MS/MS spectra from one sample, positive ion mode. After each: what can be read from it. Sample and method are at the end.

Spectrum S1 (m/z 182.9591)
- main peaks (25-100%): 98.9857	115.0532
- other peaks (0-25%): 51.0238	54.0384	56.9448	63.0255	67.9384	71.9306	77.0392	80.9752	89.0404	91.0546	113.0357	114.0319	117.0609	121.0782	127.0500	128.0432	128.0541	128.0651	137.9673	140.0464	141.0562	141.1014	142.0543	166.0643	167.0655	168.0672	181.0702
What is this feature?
No confident match or formula. Retention time: 2343 s.

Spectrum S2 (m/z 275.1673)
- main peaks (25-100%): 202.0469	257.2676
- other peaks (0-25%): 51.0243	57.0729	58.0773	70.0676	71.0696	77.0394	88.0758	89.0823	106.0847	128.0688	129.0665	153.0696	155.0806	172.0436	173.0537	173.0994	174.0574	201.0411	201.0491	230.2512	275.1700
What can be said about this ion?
Fragments with one fitting formula: 88.0758 C4H10NO+. Retention time: 2343 s.

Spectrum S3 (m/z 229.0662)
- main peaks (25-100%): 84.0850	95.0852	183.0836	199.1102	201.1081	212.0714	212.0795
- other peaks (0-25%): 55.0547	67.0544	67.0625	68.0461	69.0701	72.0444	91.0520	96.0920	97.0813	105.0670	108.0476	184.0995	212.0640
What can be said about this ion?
Fragments with one fitting formula: 72.0444 C3H6NO+, 69.0701 C5H9+, 67.0544 C5H7+, 55.0547 C4H7+. Retention time: 2352 s.

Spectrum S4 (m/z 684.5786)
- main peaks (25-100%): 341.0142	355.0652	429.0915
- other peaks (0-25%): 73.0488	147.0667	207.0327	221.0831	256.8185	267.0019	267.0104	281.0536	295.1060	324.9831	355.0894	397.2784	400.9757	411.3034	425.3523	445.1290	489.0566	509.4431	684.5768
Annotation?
Reads as siloxane background ion. Retention time: 2357 s.

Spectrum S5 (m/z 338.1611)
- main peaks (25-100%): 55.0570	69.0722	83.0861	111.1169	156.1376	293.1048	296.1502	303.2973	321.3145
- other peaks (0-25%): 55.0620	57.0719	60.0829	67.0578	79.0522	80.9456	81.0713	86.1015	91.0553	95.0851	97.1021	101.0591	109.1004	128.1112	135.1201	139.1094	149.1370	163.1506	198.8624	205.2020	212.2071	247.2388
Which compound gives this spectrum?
Losses from the precursor: C2H2O to 296.1502, C2H7N to 293.1048. Fragments with one fitting formula: 111.1169 C8H15+, 97.1021 C7H13+, 91.0553 C7H7+, 83.0861 C6H11+. Retention time: 2359 s.

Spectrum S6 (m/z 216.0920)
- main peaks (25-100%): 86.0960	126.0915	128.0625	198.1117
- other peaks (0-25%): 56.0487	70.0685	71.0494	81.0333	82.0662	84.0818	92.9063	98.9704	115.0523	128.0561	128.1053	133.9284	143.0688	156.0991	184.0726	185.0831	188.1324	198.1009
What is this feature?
Fragments with one fitting formula: 84.0818 C5H10N+, 82.0662 C5H8N+. Retention time: 2369 s.

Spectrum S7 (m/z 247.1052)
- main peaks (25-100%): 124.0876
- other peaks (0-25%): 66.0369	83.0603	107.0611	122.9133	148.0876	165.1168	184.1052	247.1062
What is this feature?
Ranked ion formulas (unconfirmed): C11H14F3N2O+ 0.33. Retention time: 2369 s.

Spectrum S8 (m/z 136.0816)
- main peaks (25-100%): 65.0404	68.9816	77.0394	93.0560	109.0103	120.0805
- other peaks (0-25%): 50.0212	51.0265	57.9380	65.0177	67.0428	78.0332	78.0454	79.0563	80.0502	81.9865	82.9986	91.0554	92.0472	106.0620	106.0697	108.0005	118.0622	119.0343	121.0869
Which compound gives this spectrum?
No annotation. Retention time: 2379 s.

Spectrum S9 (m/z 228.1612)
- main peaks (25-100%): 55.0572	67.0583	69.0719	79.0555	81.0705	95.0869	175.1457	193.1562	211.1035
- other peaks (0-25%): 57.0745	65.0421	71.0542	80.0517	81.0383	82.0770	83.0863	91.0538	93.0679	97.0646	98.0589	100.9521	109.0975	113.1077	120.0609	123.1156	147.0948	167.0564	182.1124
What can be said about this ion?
Fragments with one fitting formula: 83.0863 C6H11+, 81.0705 C6H9+, 79.0555 C6H7+. Retention time: 2381 s.

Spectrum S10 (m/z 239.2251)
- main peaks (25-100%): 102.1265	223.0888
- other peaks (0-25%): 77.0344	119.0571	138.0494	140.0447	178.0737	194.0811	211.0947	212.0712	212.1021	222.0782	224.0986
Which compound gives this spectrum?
No confident match or formula. Retention time: 2381 s.

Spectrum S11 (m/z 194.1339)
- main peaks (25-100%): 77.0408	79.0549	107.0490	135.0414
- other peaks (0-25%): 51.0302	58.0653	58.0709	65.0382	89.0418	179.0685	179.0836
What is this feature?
Not annotated. Retention time: 2384 s.

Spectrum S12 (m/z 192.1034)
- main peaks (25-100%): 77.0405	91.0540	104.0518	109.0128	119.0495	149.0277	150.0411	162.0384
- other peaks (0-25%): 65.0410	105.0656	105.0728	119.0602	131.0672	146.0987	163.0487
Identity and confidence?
Losses from the precursor: CH2O2 to 146.0987. Fragments with one fitting formula: 91.0540 C7H7+. Retention time: 2385 s.

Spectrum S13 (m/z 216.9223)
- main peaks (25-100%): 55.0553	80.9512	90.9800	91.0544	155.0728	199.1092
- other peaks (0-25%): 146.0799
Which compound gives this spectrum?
Unknown. Retention time: 2388 s.

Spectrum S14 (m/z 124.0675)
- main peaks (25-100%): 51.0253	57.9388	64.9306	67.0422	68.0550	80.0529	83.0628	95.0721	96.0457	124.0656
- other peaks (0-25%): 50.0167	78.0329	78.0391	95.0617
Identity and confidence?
Not annotated. Retention time: 2393 s.

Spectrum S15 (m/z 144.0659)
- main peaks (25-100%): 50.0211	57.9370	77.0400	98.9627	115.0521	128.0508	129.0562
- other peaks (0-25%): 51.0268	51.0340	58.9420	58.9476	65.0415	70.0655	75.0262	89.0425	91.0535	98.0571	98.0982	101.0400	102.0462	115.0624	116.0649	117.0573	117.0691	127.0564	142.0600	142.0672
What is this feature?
Fragments with one fitting formula: 70.0655 C4H8N+. Retention time: 2393 s.

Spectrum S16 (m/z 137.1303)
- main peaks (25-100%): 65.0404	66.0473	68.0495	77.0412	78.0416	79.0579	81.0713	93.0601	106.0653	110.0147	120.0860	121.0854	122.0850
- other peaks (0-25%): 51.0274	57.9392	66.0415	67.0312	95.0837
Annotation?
Losses from the precursor: C3H6 to 95.0837. Retention time: 2395 s.

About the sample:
Source given for the study: vinegar
Acquired on: Agilent 5977B,  TripleTOF5600
This injection: material: commercial vinegar
Title: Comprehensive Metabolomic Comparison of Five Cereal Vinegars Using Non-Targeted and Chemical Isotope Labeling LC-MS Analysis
Tags: GC-MS, LC-MS
